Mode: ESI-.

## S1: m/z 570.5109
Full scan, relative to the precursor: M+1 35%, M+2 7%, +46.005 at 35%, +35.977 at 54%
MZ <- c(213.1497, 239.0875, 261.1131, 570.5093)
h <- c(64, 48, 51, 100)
Tentative composition C34H68NO5-. Eluted at 10.6 min.

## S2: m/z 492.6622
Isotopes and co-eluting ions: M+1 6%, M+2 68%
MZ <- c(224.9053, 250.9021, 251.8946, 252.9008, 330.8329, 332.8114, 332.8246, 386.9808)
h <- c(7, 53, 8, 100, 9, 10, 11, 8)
Reads as inorganic or metal-containing ion. (p = 0.80). Eluted at 5.4 min.

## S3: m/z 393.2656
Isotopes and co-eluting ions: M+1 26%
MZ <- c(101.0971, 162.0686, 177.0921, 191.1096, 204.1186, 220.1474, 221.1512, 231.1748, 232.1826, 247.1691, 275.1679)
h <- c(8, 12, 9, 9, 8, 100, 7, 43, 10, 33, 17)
Tentative composition C23H37O5-. (p = 0.58). Eluted at 8.1 min.

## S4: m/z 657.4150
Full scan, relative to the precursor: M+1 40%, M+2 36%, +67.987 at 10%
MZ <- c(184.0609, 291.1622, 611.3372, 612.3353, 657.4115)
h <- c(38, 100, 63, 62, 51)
Tentative composition C36H62ClO8-. Another ion of the same compound would help confirm this. Much of the strong signal is not assigned to this ion. Eluted at 11.0 min.

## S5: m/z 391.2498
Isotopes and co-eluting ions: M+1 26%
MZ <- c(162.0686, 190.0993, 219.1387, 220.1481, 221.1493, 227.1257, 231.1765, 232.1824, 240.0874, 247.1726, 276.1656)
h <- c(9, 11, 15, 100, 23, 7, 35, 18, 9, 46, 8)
Tentative composition C23H35O5-. Eluted at 7.9 min.

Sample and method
Source: Asparagopsis taxiformis
Acquired on: Bruker timsTOF
Time: Winter
Material: gametophyte thalli
Sampling year: 2023
This injection: site: Bat galim; month: 2; temp: 17
Data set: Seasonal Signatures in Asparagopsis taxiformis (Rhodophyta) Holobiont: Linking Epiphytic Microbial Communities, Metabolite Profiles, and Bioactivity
